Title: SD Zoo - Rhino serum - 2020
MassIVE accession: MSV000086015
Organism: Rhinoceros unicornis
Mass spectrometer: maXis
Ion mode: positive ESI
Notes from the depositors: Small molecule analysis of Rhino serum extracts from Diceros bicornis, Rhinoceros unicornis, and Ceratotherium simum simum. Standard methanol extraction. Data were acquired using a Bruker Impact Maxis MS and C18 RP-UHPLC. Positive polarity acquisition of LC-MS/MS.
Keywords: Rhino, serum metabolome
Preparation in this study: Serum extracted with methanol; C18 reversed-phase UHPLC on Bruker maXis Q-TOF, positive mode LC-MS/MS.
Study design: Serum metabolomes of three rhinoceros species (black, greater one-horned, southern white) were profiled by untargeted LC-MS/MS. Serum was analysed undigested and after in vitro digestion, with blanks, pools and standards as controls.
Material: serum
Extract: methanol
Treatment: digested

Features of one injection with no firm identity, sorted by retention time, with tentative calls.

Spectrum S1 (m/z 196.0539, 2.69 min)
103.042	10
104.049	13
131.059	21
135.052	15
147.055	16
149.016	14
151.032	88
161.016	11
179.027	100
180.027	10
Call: Ion formula probably C8H10N3OS+. The call may need more than this one scan.
Peak assignments: 103.042 = C7H5N+•; 104.049 = C7H6N+; 147.055 = C8H7N2O+; 149.016 = C7H5N2S+; 151.032 = C7H7N2S+; 179.027 = C8H7N2OS+

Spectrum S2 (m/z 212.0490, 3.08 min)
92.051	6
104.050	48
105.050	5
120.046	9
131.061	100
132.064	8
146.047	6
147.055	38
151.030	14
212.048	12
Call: Ion formula probably C8H10N3O2S+. The call may need more than this one scan.
Peak assignments: 104.050 = C7H6N+; 131.061 = C8H7N2+; 147.055 = C8H7N2O+; 212.048 = C8H10N3O2S+ (precursor)
Ranked candidates for C8H9N3O2S [M+H]+: Cc1ccc2nc(S(N)(=O)=O)[nH]c2c1 (in silico): 0.11; 2-amino-1H-indole-3-sulfonamide, Nc1[nH]c2ccccc2c1S(N)(=O)=O: 0.05; 4-methyl-1H-benzimidazole-2-sulfonamide, Cc1cccc2[nH]c(S(N)(=O)=O)nc12: 0.04; something else: 0.80

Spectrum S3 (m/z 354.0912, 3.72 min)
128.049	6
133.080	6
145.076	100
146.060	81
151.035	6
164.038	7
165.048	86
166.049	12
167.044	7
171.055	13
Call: Low-mass fragments fit 145.076 C9H9N2+, 128.049 C9H6N+.

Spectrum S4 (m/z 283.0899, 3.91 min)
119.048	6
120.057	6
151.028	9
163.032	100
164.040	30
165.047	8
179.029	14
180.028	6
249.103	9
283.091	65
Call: Formula candidates: C16H15N2OS+ (55% of fragment height). Top candidate: [M+H]+ of C16H14N2OS. Assuming C16H15N2OS+: fragment formulas: 249.103 C16H13N2O+, 163.032 C8H7N2S+.

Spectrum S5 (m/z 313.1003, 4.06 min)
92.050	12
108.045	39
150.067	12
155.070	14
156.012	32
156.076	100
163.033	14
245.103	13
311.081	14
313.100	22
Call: Low-mass fragments fit 156.076 C6H10N3O2+, 108.045 C6H6NO+.

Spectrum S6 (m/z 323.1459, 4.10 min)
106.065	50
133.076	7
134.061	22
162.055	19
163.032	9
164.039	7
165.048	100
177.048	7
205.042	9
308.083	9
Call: Formula candidates: C13H27N2O3S2+ (51% of fragment height). Low-mass fragments fit 133.076 C8H9N2+, 106.065 C7H8N+.

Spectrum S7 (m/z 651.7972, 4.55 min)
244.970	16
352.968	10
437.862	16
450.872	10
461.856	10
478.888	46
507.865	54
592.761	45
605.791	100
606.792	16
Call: Reads as inorganic or metal-containing ion.

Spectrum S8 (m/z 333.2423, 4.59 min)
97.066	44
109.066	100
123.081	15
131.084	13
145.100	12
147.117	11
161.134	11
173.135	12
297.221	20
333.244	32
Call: Ion formula probably C21H33O3+. The call may need more than this one scan.
Peak assignments: 97.066 = C6H9O+; 109.066 = C7H9O+; 123.081 = C8H11O+; 147.117 = C11H15+; 297.221 = C21H29O+; 333.244 = C21H33O3+ (precursor)

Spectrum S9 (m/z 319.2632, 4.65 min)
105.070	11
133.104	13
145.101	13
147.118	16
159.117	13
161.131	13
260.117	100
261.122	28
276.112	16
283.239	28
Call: The ion is C21H35O2+. Some main peaks are unassigned, so the spectrum may be mixed.

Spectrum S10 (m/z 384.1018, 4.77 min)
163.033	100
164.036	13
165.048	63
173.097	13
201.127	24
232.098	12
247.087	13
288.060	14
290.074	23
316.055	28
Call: Formula candidates: C16H19FN3O5S+ (89% of fragment height).

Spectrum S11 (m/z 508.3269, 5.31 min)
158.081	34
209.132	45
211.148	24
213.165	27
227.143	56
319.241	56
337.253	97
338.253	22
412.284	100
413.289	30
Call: C28H46NO7+; most likely C28H45NO7 as [M+H]+. No structure assigned.

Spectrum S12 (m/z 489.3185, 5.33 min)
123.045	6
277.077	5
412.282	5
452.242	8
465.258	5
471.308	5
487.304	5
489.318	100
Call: Ion formula probably C27H46NaO6+.

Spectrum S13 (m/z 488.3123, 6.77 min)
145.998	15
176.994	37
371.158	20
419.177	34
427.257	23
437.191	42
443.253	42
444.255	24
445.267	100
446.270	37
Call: Ion formula probably C23H48NNaO6P+. Another ion of the same compound would help confirm this.

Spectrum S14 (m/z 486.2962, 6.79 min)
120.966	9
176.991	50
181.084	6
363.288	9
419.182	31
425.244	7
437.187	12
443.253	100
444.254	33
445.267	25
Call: The ion is C23H46NNaO6P+. Another ion of the same compound would help confirm this.

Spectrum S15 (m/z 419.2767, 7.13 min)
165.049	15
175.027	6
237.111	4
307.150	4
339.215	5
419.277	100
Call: Ion formula probably C23H40NaO5+.
